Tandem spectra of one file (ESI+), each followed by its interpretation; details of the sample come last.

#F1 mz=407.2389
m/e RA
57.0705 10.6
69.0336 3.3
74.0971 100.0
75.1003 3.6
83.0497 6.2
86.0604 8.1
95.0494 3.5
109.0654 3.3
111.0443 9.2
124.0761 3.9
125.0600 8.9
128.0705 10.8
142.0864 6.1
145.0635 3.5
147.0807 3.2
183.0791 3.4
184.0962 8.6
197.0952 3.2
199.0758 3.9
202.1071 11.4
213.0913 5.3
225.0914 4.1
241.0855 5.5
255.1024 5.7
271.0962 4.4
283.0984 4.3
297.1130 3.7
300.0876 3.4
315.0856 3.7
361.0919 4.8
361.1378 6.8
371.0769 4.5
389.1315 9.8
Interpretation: By mass alone: 142.0864 C7H12NO2+, 125.0600 C7H9O2+, 111.0443 C6H7O2+, 86.0604 C4H8NO+, 83.0497 C5H7O+, 74.0971 C4H12N+, 57.0705 C4H9+. Ranked ion formulas (unconfirmed): C18H35N2O8+ 0.34. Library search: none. Elutes at 122 s.

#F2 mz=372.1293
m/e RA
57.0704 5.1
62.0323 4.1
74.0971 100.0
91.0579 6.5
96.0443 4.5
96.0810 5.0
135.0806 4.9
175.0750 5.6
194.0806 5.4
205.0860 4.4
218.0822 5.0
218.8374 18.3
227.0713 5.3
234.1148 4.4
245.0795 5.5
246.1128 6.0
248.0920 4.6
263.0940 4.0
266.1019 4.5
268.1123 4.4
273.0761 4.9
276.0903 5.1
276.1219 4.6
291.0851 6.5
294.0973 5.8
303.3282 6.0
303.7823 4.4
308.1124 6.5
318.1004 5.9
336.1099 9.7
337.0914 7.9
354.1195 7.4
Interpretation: Ion formula probably C16H22NO9+. Elutes at 124 s.
Peak formulas, by exact mass: 354.1195 = C16H20NO8+ (H2O lost); 336.1099 = C16H18NO7+ (2 H2O lost); 294.0973 = C14H16NO6+ (C2H6O3 lost); 273.0761 = C15H13O5+ (CH9NO4 lost); 248.0920 = C13H14NO4+; 246.1128 = C14H16NO3+; 227.0713 = C14H11O3+; 218.0822 = C12H12NO3+; 205.0860 = C12H13O3+; 175.0750 = C11H11O2+; 135.0806 = C9H11O+; 96.0810 = C6H10N+; 96.0443 = C5H6NO+; 74.0971 = C4H12N+; 57.0704 = C4H9+

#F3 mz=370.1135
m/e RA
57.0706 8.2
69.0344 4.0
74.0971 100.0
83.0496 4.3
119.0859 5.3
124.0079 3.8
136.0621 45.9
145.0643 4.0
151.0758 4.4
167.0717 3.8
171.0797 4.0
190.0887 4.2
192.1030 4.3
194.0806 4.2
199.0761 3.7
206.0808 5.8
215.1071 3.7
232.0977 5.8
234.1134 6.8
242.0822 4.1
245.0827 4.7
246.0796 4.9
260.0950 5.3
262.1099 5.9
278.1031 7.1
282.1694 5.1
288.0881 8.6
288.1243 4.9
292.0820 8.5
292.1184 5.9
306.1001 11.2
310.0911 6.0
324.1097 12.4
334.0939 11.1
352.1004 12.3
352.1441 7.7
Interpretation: Ion formula probably C16H20NO9+. This scan alone may not settle the call. Elutes at 124 s.
Peak formulas, by exact mass: 334.0939 = C16H16NO7+ (2 H2O lost); 324.1097 = C15H18NO7+ (CH2O2 lost); 292.1184 = C15H18NO5+ (CH2O4 lost); 292.0820 = C14H14NO6+ (C2H6O3 lost); 288.0881 = C15H14NO5+ (CH6O4 lost); 278.1031 = C14H16NO5+ (C2H4O4 lost); 242.0822 = C14H12NO3+; 234.1134 = C13H16NO3+; 232.0977 = C13H14NO3+; 206.0808 = C11H12NO3+; 192.1030 = C11H14NO2+; 151.0758 = C9H11O2+; 119.0859 = C9H11+; 83.0496 = C5H7O+; 74.0971 = C4H12N+; 69.0344 = C4H5O+; 57.0706 = C4H9+

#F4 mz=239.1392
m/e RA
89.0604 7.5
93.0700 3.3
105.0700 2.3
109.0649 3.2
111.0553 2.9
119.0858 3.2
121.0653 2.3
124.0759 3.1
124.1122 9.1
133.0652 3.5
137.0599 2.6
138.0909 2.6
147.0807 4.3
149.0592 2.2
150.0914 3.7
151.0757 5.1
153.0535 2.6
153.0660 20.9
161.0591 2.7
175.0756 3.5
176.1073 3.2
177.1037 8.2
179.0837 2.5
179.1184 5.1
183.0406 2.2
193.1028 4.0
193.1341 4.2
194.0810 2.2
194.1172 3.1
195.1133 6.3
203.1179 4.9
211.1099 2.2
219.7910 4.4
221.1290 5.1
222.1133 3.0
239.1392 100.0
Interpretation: C12H19N2O3+; most likely C12H18N2O3 as [M+H]+. No structure assigned. Elutes at 127 s.
Peak formulas, by exact mass: 239.1392 = precursor; 222.1133 = C12H16NO3+ (NH3 lost); 221.1290 = C12H17N2O2+ (H2O lost); 203.1179 = C12H15N2O+ (2 H2O lost); 195.1133 = C10H15N2O2+ (C2H4O lost); 194.1172 = C11H16NO2+ (CH3NO lost); 194.0810 = C10H12NO3+ (C2H7N lost); 193.1341 = C11H17N2O+ (CH2O2 lost); 179.1184 = C10H15N2O+ (C2H4O2 lost); 177.1037 = C10H13N2O+ (C2H6O2 lost); 176.1073 = C11H14NO+ (CH5NO2 lost); 175.0756 = C11H11O2+ (CH8N2O lost); 153.0660 = C7H9N2O2+ (C5H10O lost); 151.0757 = C9H11O2+ (C3H8N2O lost); 150.0914 = C9H12NO+ (C3H7NO2 lost); 147.0807 = C10H11O+ (C2H8N2O2 lost); 138.0909 = C8H12NO+; 137.0599 = C8H9O2+; 133.0652 = C9H9O+; 124.1122 = C8H14N+; 124.0759 = C7H10NO+; 121.0653 = C8H9O+; 119.0858 = C9H11+; 111.0553 = C5H7N2O+; 109.0649 = C7H9O+; 105.0700 = C8H9+; 93.0700 = C7H9+

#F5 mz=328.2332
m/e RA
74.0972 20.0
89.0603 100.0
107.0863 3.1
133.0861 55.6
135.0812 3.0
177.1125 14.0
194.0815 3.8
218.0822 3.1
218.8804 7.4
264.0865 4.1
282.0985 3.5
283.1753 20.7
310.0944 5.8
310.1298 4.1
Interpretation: C14H34NO7+; most likely C14H30O7 as [M+NH4]+. No structure assigned. Likely class: Organooxygen compounds. Elutes at 128 s.
Peak formulas, by exact mass: 283.1753 = C12H27O7+ (C2H7N lost); 177.1125 = C8H17O4+; 133.0861 = C6H13O3+; 89.0603 = C4H9O2+
Structure candidates for C14H30O7 [M+NH4]+, most likely first: CCOCCOCCOCCOCCOCCOCCO, p=0.48; CCC(O)COCCOCCOCCOCCOCCO, p=0.03; something else, p=0.49

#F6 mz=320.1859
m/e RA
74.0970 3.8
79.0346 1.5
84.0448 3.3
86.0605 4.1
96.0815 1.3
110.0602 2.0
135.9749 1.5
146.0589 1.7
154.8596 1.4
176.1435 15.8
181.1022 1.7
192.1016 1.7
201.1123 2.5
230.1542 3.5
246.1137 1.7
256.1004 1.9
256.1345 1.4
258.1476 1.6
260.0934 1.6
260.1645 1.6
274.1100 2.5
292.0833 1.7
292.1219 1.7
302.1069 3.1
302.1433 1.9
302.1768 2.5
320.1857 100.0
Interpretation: Ion formula probably C18H26NO4+. Elutes at 129 s.
Peak formulas, by exact mass: 320.1857 = precursor; 302.1768 = C18H24NO3+ (H2O lost); 260.1645 = C16H22NO2+ (C2H4O2 lost); 256.1345 = C16H18NO2+ (C2H8O2 lost); 246.1137 = C14H16NO3+ (C4H10O lost); 230.1542 = C15H20NO+ (C3H6O3 lost); 201.1123 = C10H17O4+; 192.1016 = C11H14NO2+; 176.1435 = C12H18N+; 110.0602 = C6H8NO+; 96.0815 = C6H10N+; 86.0605 = C4H8NO+; 84.0448 = C4H6NO+; 74.0970 = C4H12N+

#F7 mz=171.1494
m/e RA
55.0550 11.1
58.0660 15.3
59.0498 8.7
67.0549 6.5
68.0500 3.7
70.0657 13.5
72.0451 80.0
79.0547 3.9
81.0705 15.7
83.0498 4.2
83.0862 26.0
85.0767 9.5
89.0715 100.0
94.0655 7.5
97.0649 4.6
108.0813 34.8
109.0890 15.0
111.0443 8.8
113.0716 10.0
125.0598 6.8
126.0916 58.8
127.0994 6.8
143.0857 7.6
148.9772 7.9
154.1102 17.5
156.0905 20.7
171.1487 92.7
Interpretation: C9H19N2O+; most likely C9H18N2O as [M+H]+. No structure assigned. Elutes at 132 s.
Peak formulas, by exact mass: 171.1487 = precursor; 126.0916 = C7H12NO+ (C2H7N lost); 113.0716 = C5H9N2O+ (C4H10 lost); 108.0813 = C7H10N+ (C2H9NO lost); 97.0649 = C6H9O+ (C3H10N2 lost); 94.0655 = C6H8N+ (C3H11NO lost); 89.0715 = C3H9N2O+ (C6H10 lost); 85.0767 = C4H9N2+ (C5H10O lost); 83.0862 = C6H11+ (C3H8N2O lost); 83.0498 = C5H7O+ (C4H12N2 lost); 81.0705 = C6H9+ (C3H10N2O lost); 72.0451 = C3H6NO+ (C6H13N lost); 70.0657 = C4H8N+; 67.0549 = C5H7+; 59.0498 = C3H7O+; 58.0660 = C3H8N+; 55.0550 = C4H7+
Structure candidates for C9H18N2O [M+H]+, most likely first: 3-Cyclohexyl-1,1-dimethylurea, CN(C)C(=O)NC1CCCCC1, p=0.15; something else, p=0.85

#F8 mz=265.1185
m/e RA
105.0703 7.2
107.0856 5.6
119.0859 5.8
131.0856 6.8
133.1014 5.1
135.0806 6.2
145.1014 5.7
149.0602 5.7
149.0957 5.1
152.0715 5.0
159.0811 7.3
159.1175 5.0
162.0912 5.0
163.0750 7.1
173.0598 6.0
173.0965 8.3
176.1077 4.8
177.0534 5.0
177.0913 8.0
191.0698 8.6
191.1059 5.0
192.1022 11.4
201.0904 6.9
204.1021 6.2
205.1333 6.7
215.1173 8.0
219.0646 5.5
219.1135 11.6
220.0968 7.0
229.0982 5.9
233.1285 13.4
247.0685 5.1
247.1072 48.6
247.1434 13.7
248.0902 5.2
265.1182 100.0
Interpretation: The ion is C13H17N2O4+. Elutes at 132 s.
Peak formulas, by exact mass: 265.1182 = precursor; 229.0982 = C13H13N2O2+ (2 H2O lost); 220.0968 = C12H14NO3+ (CH3NO lost); 219.1135 = C12H15N2O2+ (CH2O2 lost); 204.1021 = C12H14NO2+ (CH3NO2 lost); 192.1022 = C11H14NO2+ (C2H3NO2 lost); 177.0913 = C11H13O2+ (C2H4N2O2 lost); 176.1077 = C11H14NO+ (C2H3NO3 lost); 173.0965 = C12H13O+ (CH4N2O3 lost); 173.0598 = C11H9O2+ (C2H8N2O2 lost); 163.0750 = C10H11O2+; 162.0912 = C10H12NO+; 159.1175 = C12H15+; 159.0811 = C11H11O+; 152.0715 = C8H10NO2+; 149.0957 = C10H13O+; 149.0602 = C9H9O2+; 145.1014 = C11H13+; 135.0806 = C9H11O+; 133.1014 = C10H13+; 131.0856 = C10H11+; 119.0859 = C9H11+; 107.0856 = C8H11+; 105.0703 = C8H9+

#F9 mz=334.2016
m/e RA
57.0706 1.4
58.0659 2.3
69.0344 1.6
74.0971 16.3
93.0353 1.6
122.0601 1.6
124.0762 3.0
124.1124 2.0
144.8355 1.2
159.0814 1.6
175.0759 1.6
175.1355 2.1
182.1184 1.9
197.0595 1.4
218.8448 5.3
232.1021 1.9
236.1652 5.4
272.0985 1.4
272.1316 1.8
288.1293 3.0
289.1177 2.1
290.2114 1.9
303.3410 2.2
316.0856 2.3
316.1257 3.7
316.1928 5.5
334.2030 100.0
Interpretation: C19H28NO4+; most likely C19H27NO4 as [M+H]+. No structure assigned. Elutes at 133 s.
Peak formulas, by exact mass: 334.2030 = precursor; 316.1928 = C19H26NO3+ (H2O lost); 290.2114 = C18H28NO2+ (CO2 lost); 236.1652 = C14H22NO2+ (C5H6O2 lost); 182.1184 = C10H16NO2+; 175.1355 = C12H17N+•; 175.0759 = C11H11O2+; 159.0814 = C11H11O+; 124.1124 = C8H14N+; 124.0762 = C7H10NO+; 122.0601 = C7H8NO+; 74.0971 = C4H12N+; 69.0344 = C4H5O+; 58.0659 = C3H8N+; 57.0706 = C4H9+
Structure candidates for C19H27NO4 [M+H]+, most likely first: Drotebanol, COc1ccc2c(c1OC)C13CCN(C)C(C2)C1(O)CCC(O)C3, p=0.49; CCC12CC(=O)CCC1(O)C(NC)Cc1ccc(OC)c(OC)c12, p=0.04; something else, p=0.47

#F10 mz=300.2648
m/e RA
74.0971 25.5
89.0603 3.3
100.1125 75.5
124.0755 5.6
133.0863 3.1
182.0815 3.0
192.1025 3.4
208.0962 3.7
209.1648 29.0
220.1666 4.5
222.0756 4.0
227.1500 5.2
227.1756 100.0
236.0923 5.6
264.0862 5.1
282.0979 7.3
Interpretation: By mass alone: 100.1125 C6H14N+, 74.0971 C4H12N+. Ranked ion formulas (unconfirmed): C16H34N3O2+ 0.28. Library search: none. Elutes at 133 s.

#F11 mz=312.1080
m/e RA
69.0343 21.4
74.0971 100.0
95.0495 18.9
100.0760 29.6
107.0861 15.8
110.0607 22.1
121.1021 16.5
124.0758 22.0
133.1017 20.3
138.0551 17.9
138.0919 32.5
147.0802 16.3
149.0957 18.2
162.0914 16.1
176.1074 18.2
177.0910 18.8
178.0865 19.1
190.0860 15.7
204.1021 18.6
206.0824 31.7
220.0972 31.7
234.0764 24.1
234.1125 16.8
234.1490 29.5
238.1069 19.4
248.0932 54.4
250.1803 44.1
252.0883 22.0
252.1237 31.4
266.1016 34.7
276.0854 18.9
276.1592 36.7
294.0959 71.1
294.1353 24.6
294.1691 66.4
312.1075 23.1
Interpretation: C14H18NO7+; most likely C14H17NO7 as [M+H]+. No structure assigned. Elutes at 133 s.
Peak formulas, by exact mass: 312.1075 = precursor; 252.0883 = C12H14NO5+ (C2H4O2 lost); 248.0932 = C13H14NO4+ (CH2O2 + H2O lost); 234.1125 = C13H16NO3+ (CH2O4 lost); 234.0764 = C12H12NO4+ (C2H6O3 lost); 220.0972 = C12H14NO3+ (C2H4O4 lost); 206.0824 = C11H12NO3+; 204.1021 = C12H14NO2+; 190.0860 = C11H12NO2+; 178.0865 = C10H12NO2+; 177.0910 = C11H13O2+; 176.1074 = C11H14NO+; 162.0914 = C10H12NO+; 149.0957 = C10H13O+; 147.0802 = C10H11O+; 138.0919 = C8H12NO+; 138.0551 = C7H8NO2+; 133.1017 = C10H13+; 124.0758 = C7H10NO+; 121.1021 = C9H13+; 110.0607 = C6H8NO+; 107.0861 = C8H11+; 100.0760 = C5H10NO+; 95.0495 = C6H7O+; 74.0971 = C4H12N+; 69.0343 = C4H5O+

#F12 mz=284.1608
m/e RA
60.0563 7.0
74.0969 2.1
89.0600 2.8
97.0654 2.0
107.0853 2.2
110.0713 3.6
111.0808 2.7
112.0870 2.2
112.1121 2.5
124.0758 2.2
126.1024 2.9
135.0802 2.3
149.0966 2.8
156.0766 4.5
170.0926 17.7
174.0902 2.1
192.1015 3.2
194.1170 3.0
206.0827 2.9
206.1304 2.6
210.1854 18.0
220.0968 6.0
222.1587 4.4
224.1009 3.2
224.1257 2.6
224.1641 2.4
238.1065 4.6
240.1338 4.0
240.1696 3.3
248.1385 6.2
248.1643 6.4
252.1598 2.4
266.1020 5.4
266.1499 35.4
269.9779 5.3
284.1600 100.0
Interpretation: Neutral losses: H2O to 266.1499. By mass alone: 170.0926 C7H12N3O2+, 149.0966 C10H13O+, 124.0758 C7H10NO+, 112.1121 C7H14N+, 112.0870 C5H10N3+, 111.0808 C7H11O+, 110.0713 C5H8N3+, 97.0654 C6H9O+, 89.0600 C4H9O2+, 74.0969 C4H12N+. No formula scored well. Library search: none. Elutes at 134 s.

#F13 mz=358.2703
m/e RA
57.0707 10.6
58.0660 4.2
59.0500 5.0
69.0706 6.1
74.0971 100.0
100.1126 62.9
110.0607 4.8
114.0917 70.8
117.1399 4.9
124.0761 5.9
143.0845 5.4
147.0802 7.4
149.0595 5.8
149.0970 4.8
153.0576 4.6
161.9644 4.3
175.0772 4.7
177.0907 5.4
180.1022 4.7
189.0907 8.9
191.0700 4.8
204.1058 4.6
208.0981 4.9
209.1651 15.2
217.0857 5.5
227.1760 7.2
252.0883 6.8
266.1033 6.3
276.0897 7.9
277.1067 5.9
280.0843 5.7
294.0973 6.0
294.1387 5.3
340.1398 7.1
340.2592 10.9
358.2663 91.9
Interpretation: Ranked ion formulas (unconfirmed): C18H36N3O4+ 0.92. If right, neutral C18H35N3O4, [M+H]+. If C18H36N3O4+: fragments: 227.1760 C12H23N2O2+, 209.1651 C12H21N2O+, 191.0700 C11H11O3+, 189.0907 C12H13O2+, 180.1022 C10H14NO2+, 177.0907 C11H13O2+, 149.0970 C10H13O+, 149.0595 C9H9O2+, 147.0802 C10H11O+, 124.0761 C7H10NO+, 117.1399 C6H17N2+, 114.0917 C6H12NO+, 110.0607 C6H8NO+, 100.1126 C6H14N+, 74.0971 C4H12N+, 69.0706 C5H9+, 59.0500 C3H7O+, 58.0660 C3H8N+, 57.0707 C4H9+. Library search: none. Elutes at 135 s.

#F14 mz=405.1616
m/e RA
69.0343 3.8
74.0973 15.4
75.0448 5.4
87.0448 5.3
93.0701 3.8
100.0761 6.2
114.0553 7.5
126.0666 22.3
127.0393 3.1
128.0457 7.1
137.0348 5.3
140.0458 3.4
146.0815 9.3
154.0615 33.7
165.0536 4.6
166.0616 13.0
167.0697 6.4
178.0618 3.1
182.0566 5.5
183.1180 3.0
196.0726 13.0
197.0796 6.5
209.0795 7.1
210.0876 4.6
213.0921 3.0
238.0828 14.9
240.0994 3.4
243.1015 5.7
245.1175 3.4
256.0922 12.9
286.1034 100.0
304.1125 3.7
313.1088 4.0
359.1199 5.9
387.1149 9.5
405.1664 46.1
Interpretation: By mass alone: 154.0615 C6H8N3O2+, 146.0815 C6H12NO3+, 126.0666 C5H8N3O+, 114.0553 C5H8NO2+, 100.0761 C5H10NO+, 87.0448 C4H7O2+, 75.0448 C3H7O2+. Ranked ion formulas (unconfirmed): C15H25N4O9+ 0.27. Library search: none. Elutes at 135 s.

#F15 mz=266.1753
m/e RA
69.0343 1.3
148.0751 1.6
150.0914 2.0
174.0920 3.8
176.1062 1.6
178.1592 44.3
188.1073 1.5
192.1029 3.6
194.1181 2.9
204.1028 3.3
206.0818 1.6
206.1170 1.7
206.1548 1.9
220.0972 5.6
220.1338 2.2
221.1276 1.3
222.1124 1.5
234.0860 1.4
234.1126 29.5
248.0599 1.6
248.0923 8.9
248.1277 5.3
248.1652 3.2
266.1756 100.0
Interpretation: The ion is C15H24NO3+. Elutes at 136 s.

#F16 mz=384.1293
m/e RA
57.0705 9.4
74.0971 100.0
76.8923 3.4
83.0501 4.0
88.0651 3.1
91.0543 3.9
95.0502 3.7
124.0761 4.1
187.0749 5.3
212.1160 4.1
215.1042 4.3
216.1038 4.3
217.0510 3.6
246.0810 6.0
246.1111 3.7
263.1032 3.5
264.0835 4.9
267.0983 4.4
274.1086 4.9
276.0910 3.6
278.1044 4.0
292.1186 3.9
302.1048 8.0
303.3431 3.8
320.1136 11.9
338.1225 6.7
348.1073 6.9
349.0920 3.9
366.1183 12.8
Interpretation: Ion formula probably C17H22NO9+. This scan alone may not settle the call. Elutes at 136 s.
Peak formulas, by exact mass: 366.1183 = C17H20NO8+ (H2O lost); 320.1136 = C16H18NO6+ (CH2O2 + H2O lost); 274.1086 = C15H16NO4+; 124.0761 = C7H10NO+; 83.0501 = C5H7O+; 74.0971 = C4H12N+; 57.0705 = C4H9+

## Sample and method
Source given for the study: environmental samples
Mass spectrometer: Q Exactive HF
Preparation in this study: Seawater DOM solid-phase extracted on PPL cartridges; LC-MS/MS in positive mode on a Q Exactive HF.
Setting: ocean cast 12
Method: LC-MS/MS positive mode, Q Exactive HF
Extract: PPL solid-phase extraction
Material: seawater dissolved organic matter
Study: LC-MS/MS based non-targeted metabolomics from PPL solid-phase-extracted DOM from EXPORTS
